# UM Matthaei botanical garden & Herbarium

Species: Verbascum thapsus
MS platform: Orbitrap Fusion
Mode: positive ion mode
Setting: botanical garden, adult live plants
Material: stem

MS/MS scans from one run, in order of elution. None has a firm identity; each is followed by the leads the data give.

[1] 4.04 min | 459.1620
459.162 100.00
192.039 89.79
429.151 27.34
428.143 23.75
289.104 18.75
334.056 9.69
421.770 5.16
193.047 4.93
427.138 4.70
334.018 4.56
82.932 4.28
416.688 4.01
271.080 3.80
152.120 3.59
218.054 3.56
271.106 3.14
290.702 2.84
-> Ion formula probably C22H28NaO9+. Estimated probability 0.68.
Peak assignments: m/z 459.162 C22H28NaO9+ precursor | m/z 429.151 C21H26NaO8+ (CH2O lost) | m/z 428.143 C21H25NaO8+• | m/z 427.138 C21H24NaO8+ (CH4O lost) | m/z 289.104 C14H18NaO5+ | m/z 271.080 C10H16NaO7+ | m/z 193.047 C8H10NaO4+ | m/z 192.039 C8H9NaO4+•

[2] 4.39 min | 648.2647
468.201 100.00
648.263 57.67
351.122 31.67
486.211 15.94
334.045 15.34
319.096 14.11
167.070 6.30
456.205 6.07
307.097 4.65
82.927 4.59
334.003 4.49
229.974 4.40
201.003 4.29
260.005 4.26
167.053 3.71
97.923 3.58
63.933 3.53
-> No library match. Tentative formulas, best first: C33H46NO8S2+, score 0.19. Precursor loses C6H10O5 to 486.211, C6H12O6 to 468.201.

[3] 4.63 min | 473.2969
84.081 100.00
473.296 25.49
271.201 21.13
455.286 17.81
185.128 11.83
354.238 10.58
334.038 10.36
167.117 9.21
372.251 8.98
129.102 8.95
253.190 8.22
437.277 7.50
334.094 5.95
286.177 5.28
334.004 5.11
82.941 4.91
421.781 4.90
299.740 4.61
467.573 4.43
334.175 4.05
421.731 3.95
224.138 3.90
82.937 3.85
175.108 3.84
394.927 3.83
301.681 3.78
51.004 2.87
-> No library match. Tentative formulas, best first: C22H41N4O7+, score 0.12. Precursor loses H2O to 455.286. By mass alone: 84.081 C5H10N+. Often a marker: 84.081 (lysine or pipecolate immonium); isomers are possible.

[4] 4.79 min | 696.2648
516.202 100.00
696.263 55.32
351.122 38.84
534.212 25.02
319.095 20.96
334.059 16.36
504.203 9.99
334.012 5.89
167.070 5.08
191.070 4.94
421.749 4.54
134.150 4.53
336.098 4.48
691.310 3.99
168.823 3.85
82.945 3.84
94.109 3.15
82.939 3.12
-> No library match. No confident formula. Precursor loses C6H10O5 to 534.212, C6H12O6 to 516.202.

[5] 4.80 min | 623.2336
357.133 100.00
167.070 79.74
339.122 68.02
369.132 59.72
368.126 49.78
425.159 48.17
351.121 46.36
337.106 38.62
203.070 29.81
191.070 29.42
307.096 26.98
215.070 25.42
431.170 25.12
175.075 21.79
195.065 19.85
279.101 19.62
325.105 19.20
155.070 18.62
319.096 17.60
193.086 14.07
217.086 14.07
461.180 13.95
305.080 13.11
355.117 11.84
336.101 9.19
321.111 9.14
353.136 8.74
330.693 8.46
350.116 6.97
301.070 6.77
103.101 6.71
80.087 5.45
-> Ion formula probably C30H39O14+. Estimated probability 0.57.
Peak assignments: m/z 461.180 C24H29O9+ | m/z 431.170 C23H27O8+ | m/z 425.159 C24H25O7+ | m/z 368.126 C21H20O6+• | m/z 357.133 C20H21O6+ | m/z 355.117 C20H19O6+ | m/z 351.121 C21H19O5+ | m/z 339.122 C20H19O5+ | m/z 337.106 C20H17O5+ | m/z 321.111 C20H17O4+ | m/z 319.096 C20H15O4+ | m/z 307.096 C19H15O4+ | m/z 305.080 C19H13O4+ | m/z 301.070 C16H13O6+ | m/z 279.101 C18H15O3+ | m/z 217.086 C13H13O3+ | m/z 215.070 C13H11O3+ | m/z 203.070 C12H11O3+ | m/z 195.065 C10H11O4+ | m/z 193.086 C11H13O3+ | m/z 191.070 C11H11O3+ | m/z 175.075 C11H11O2+ | m/z 167.070 C9H11O3+ | m/z 155.070 C8H11O3+

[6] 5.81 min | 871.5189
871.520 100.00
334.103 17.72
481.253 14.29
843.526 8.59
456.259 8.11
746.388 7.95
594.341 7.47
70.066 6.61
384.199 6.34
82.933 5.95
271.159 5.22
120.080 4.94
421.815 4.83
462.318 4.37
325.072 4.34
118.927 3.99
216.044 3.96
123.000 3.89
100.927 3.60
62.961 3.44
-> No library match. No confident formula. Precursor loses CO to 843.526. By mass alone: 120.080 C8H10N+, 70.066 C4H8N+. Often a marker: 120.080 (phenylalanine immonium), 70.066 (proline immonium); isomers are possible.

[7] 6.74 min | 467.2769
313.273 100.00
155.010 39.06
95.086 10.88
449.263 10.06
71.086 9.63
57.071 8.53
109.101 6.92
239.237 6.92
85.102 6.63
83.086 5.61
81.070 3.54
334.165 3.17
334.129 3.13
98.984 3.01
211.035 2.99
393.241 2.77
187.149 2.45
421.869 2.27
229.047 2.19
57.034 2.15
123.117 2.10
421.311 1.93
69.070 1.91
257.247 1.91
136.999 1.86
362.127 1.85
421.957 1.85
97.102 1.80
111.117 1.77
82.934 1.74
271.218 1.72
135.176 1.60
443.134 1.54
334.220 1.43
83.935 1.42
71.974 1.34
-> Ion formula probably C22H44O8P+. Estimated probability 0.68.
Peak assignments: m/z 313.273 C19H37O3+ | m/z 239.237 C16H31O+ | m/z 155.010 C3H8O5P+ | m/z 109.101 C8H13+ | m/z 95.086 C7H11+ | m/z 85.102 C6H13+ | m/z 83.086 C6H11+ | m/z 71.086 C5H11+ | m/z 57.071 C4H9+

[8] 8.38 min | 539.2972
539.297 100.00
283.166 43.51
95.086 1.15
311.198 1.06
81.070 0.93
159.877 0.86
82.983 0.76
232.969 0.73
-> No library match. Tentative formulas, best first: C25H48O10P+, score 0.68; C30H44NaO7+, score 0.17; C27H43N2O9+, score 0.14. If right, neutral C25H47O10P, [M+H]+.

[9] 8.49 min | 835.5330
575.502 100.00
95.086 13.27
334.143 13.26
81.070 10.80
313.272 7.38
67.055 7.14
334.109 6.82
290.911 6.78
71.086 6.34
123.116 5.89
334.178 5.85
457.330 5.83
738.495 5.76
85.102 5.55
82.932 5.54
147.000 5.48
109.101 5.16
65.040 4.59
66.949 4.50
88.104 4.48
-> Tentatively the lipid PI 34:2 (C43H79O13P, [M+H]+). Estimated probability 0.55.
Peak assignments: m/z 575.502 C37H67O4+ | m/z 123.116 C9H15+ | m/z 109.101 C8H13+ | m/z 95.086 C7H11+ | m/z 85.102 C6H13+ | m/z 81.070 C6H9+ | m/z 71.086 C5H11+ | m/z 67.055 C5H7+
